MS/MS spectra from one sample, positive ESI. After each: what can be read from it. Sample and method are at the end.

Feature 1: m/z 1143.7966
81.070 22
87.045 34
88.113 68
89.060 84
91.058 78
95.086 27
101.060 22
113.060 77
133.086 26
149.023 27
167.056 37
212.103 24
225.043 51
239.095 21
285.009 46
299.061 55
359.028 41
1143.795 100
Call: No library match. Formula: undetermined. By mass alone: 89.060 C4H9O2+, 88.113 C5H14N+, 87.045 C4H7O2+. Commonly read as 89.060 (polyethylene glycol unit), though other structures fit. RT = 61.2 min

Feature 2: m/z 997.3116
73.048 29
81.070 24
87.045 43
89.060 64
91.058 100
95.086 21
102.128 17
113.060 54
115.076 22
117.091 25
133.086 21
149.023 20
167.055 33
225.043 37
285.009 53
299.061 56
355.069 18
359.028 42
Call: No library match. Formula: undetermined. By mass alone: 102.128 C6H16N+, 89.060 C4H9O2+, 87.045 C4H7O2+, 81.070 C6H9+. Commonly read as 89.060 (polyethylene glycol unit), though other structures fit. RT = 61.2 min

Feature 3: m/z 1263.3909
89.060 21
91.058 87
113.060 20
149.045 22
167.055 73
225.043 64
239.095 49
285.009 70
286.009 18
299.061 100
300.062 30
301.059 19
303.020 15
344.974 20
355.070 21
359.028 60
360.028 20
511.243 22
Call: Likely siloxane background ion. RT = 61.3 min

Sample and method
Source: Theonella swinhoei
Instrument: Q Exactive
Sample: strain: yellow chemotype
Project: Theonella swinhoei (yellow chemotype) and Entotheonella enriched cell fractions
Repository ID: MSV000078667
